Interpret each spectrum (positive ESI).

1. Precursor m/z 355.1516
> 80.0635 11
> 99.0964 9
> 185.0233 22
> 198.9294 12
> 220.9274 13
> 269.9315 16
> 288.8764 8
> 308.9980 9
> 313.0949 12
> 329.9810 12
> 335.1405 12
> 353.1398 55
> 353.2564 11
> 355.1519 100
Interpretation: Best ion formula, uncertain: C19H24NaO5+. Another ion of the same compound would help confirm this. Retention 279 s.

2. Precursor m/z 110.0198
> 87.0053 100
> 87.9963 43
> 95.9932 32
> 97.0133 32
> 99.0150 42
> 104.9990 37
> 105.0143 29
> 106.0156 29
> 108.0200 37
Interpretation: Probably not a sample metabolite as such: magnesium adduct ion, MgC2H7O2Na+. A better scan would help confirm this. (p = 0.79). Retention 299 s.

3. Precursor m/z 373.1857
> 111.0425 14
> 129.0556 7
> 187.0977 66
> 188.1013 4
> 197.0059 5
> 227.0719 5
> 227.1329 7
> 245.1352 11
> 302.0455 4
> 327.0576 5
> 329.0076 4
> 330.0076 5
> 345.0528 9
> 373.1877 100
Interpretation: Composition C18H29O8+; not identified further. A better scan would help confirm this. (p = 0.94). Retention 315 s.
Assigned peaks: 129.0556 C6H9O3+; 187.0977 C9H15O4+; 373.1877 C18H29O8+ (precursor)

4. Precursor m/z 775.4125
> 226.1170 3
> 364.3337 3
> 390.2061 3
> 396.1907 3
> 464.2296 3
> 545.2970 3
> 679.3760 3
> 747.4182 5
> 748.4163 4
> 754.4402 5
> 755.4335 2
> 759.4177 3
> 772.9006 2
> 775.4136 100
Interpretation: Ion C38H56N8NaO8+, likely [M+Na]+ of C38H56N8O8; structure open. Class: Carboxylic acids and derivatives. Another ion of the same compound would help confirm this. (p = 0.88). Retention 276 s.
Assigned peaks: 226.1170 C8H17N3NaO3+; 364.3337 C22H42N3O+; 747.4182 C37H56N8NaO7+ (loss of CO); 775.4136 C38H56N8NaO8+ (precursor)

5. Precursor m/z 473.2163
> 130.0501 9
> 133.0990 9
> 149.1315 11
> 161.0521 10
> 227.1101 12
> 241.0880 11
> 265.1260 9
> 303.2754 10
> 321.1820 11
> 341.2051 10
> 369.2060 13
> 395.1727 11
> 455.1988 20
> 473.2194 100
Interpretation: Best ion formula, uncertain: C26H33O8+. A better scan would help confirm this. Retention 280 s.

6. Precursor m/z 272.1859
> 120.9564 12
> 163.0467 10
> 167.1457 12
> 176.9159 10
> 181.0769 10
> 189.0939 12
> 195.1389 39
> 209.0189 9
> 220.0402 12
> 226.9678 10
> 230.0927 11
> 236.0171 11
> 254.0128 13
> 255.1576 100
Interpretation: Best ion formula, uncertain: C14H26NO4+. Retention 292 s.

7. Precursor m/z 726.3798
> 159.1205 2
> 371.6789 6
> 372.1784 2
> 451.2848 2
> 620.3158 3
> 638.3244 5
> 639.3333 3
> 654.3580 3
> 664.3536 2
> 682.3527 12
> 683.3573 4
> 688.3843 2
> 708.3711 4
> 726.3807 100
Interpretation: Best ion formula, uncertain: C34H53N7NaO9+. (p = 0.57). Retention 269 s.
Assigned peaks: 654.3580 C31H49N7NaO7+ (loss of C3H4O2); 682.3527 C32H49N7NaO8+ (loss of C2H4O); 708.3711 C34H51N7NaO8+ (loss of H2O); 726.3807 C34H53N7NaO9+ (precursor)

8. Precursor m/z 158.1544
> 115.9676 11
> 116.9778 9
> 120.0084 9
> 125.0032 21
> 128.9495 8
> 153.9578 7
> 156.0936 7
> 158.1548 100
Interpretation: Best ion formula, uncertain: C9H20NO+. Retention 279 s.

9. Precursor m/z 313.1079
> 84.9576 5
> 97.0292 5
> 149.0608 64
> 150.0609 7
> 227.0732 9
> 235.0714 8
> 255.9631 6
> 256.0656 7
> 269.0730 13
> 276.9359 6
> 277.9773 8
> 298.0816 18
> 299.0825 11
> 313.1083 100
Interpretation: Best ion formula, uncertain: C18H17O5+. Retention 313 s.

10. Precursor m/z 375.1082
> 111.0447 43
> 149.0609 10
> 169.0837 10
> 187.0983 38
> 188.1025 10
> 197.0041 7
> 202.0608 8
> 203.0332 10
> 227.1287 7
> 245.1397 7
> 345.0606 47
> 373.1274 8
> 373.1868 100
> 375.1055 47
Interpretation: Best ion formula, uncertain: C19H19O8+. A better scan would help confirm this. Retention 318 s.

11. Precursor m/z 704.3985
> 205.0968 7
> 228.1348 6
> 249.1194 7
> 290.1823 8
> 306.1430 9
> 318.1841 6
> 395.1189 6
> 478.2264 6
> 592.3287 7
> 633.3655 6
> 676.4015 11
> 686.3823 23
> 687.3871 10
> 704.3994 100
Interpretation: Ion C34H54N7O9+, likely [M+H]+ of C34H53N7O9; structure open. Class: Carboxylic acids and derivatives. A better scan would help confirm this. (p = 0.83). Retention 270 s.
Assigned peaks: 205.0968 C11H13N2O2+; 228.1348 C10H18N3O3+; 249.1194 C8H17N4O5+; 290.1823 C11H24N5O4+; 395.1189 C14H17N7O7+•; 478.2264 C17H32N7O9+; 592.3287 C33H44N4O6+•; 676.4015 C33H54N7O8+ (loss of CO); 704.3994 C34H54N7O9+ (precursor)

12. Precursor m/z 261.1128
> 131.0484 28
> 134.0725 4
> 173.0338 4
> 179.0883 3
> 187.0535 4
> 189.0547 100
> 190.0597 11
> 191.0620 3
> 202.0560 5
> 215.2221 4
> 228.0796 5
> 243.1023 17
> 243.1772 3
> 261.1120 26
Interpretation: Ion C15H17O4+, likely [M+H]+ of C15H16O4; structure open. A better scan would help confirm this. (p = 0.86). Retention 267 s.
Assigned peaks: 131.0484 C9H7O+; 189.0547 C11H9O3+ (loss of C4H8O); 243.1023 C15H15O3+ (loss of H2O); 261.1120 C15H17O4+ (precursor)

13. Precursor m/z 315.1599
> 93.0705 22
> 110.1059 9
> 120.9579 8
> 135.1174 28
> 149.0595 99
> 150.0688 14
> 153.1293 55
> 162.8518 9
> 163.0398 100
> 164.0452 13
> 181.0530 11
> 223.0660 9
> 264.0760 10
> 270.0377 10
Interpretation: Ion C19H23O4+, likely [M+H]+ of C19H22O4; structure open. (p = 0.78). Retention 266 s.
Assigned peaks: 93.0705 C7H9+; 135.1174 C10H15+; 149.0595 C9H9O2+; 150.0688 C9H10O2+•; 163.0398 C9H7O3+

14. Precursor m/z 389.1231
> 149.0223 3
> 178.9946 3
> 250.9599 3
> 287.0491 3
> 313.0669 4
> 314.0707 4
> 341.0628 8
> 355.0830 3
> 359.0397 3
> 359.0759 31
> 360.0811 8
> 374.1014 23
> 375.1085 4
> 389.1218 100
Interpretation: Ion C20H21O8+, likely [M+H]+ of C20H20O8; structure open. Class: Flavonoids. (p = 0.87). Retention 275 s.
Assigned peaks: 355.0830 C19H15O7+ (loss of CH6O); 359.0759 C18H15O8+ (loss of C2H6); 374.1014 C19H18O8+•; 375.1085 C19H19O8+ (loss of CH2); 389.1218 C20H21O8+ (precursor)

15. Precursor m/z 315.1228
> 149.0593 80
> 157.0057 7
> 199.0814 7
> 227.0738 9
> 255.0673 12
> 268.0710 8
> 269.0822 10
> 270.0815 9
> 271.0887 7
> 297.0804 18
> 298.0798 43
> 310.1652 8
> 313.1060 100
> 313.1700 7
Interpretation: Ion C18H19O5+, likely [M+H]+ of C18H18O5; structure open. Retention 312 s.

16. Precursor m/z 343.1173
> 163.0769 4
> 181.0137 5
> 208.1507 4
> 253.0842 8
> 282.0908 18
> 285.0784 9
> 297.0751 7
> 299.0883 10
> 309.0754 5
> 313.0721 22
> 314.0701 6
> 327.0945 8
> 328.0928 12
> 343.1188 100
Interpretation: Composition C19H19O6+; not identified further. A better scan would help confirm this. Retention 318 s.

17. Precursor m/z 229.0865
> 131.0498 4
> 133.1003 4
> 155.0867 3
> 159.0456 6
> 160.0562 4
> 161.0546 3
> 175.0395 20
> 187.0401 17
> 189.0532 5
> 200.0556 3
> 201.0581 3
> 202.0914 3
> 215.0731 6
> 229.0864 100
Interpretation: Ion C14H13O3+, likely [M+H]+ of C14H12O3; structure open. Retention 284 s.

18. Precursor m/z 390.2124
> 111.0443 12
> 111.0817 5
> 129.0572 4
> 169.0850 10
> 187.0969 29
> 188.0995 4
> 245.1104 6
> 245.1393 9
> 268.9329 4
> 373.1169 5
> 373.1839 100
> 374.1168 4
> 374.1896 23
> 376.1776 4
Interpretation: Composition C18H32NO8+; not identified further. A better scan would help confirm this. Retention 314 s.

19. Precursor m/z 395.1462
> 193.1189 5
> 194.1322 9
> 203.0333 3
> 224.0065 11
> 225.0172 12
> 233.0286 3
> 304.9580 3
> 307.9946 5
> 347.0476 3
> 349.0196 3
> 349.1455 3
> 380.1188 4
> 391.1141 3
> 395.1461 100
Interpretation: Best ion formula, uncertain: C21H24NaO6+. Retention 299 s.

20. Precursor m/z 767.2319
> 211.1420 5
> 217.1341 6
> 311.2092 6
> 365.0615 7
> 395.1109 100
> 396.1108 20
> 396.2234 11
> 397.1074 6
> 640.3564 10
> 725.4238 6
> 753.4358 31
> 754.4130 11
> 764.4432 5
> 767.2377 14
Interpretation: Best ion formula, uncertain: C40H40NaO14+. (p = 0.83). Retention 273 s.
Assigned peaks: 395.1109 C20H20NaO7+; 397.1074 C25H17O5+; 767.2377 C40H40NaO14+ (precursor)

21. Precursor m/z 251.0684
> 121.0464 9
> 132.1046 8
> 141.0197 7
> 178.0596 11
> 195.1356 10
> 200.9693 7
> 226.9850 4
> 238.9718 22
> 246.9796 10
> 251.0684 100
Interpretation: Composition C14H12NaO3+; not identified further. Another ion of the same compound would help confirm this. Retention 324 s.

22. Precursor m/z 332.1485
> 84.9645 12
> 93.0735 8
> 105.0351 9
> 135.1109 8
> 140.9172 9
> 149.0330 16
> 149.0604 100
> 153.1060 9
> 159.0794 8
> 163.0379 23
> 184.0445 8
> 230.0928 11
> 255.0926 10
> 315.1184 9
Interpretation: Best ion formula, uncertain: C18H22NO5+. A better scan would help confirm this. (p = 0.89). Retention 325 s.
Assigned peaks: 149.0604 C9H9O2+
Chance of each structure for C18H18O5 [M+NH4]+: Diethylene glycol dibenzoate, O=C(OCCOCCOC(=O)c1ccccc1)c1ccccc1 12%; none of these 88%

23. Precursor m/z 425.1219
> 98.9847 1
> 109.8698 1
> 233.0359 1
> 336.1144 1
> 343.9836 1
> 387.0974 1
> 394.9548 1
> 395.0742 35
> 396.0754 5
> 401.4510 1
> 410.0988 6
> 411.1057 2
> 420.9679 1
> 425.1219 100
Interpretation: Ion C21H22NaO8+, likely [M+Na]+ of C21H22O8; structure open. A better scan would help confirm this. (p = 0.83). Retention 314 s.
Assigned peaks: 395.0742 C19H16NaO8+ (loss of C2H6); 410.0988 C20H19NaO8+•; 411.1057 C20H20NaO8+ (loss of CH2); 425.1219 C21H22NaO8+ (precursor)

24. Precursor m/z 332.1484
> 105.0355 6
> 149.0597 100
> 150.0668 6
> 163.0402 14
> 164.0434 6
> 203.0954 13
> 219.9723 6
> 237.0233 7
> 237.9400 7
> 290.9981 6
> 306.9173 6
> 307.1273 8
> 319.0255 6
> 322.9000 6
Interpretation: Likely Diethylene glycol dibenzoate, O=C(OCCOCCOC(=O)c1ccccc1)c1ccccc1 (C18H18O5, [M+NH4]+). A better scan would help confirm this. (p = 0.73). Retention 289 s.
Assigned peaks: 149.0597 C9H9O2+ (piece *CCOC(=O)c1ccccc1); 163.0402 C9H7O3+; 203.0954 C12H13NO2+•
Chance of each structure for C18H18O5 [M+NH4]+: Diethylene glycol dibenzoate, O=C(OCCOCCOC(=O)c1ccccc1)c1ccccc1 73%; none of these 27%

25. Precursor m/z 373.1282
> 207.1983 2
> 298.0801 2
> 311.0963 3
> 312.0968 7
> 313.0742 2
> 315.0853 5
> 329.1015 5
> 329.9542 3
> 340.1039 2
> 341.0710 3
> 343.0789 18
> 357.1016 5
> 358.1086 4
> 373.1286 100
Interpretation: Ion C20H21O7+, likely [M+H]+ of C20H20O7; structure open. Retention 294 s.

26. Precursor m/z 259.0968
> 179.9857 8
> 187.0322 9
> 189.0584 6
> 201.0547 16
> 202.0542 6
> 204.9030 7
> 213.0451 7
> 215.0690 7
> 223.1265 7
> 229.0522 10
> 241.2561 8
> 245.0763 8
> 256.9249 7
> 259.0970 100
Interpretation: Composition C15H15O4+; not identified further. Retention 280 s.

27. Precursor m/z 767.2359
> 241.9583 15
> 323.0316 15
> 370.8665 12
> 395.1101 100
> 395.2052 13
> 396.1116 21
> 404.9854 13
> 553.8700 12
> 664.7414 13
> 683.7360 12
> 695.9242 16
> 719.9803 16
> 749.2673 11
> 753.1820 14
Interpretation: Best ion formula, uncertain: C40H40NaO14+. A better scan would help confirm this. Retention 293 s.

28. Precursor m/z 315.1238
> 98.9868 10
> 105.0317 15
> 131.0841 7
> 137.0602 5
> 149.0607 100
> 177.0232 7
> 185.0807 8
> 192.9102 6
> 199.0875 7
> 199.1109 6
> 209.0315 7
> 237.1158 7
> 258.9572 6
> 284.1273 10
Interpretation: Ion C18H19O5+, likely [M+H]+ of C18H18O5; structure open. A better scan would help confirm this. (p = 0.75). Retention 279 s.
Assigned peaks: 137.0602 C8H9O2+; 149.0607 C9H9O2+; 185.0807 C9H13O4+
Chance of each structure for C18H18O5 [M+H]+: Diethylene glycol dibenzoate, O=C(OCCOCCOC(=O)c1ccccc1)c1ccccc1 35%; none of these 65%

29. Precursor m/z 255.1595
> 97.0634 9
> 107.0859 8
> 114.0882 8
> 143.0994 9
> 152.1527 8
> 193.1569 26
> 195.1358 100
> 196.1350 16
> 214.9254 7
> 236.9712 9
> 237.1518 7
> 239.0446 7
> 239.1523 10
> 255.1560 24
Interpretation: Composition C14H23O4+; not identified further. A better scan would help confirm this. Much of the strong signal is not assigned to this ion. Retention 292 s.

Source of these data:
Source: Citrus sinensis
Mass spectrometer: maXis 4G
Preparation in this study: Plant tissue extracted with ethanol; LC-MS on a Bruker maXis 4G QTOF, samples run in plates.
Hlb disease rating: 2
Material: Leaf
Strain: Ruby Red
Health: Survivor
Genotype: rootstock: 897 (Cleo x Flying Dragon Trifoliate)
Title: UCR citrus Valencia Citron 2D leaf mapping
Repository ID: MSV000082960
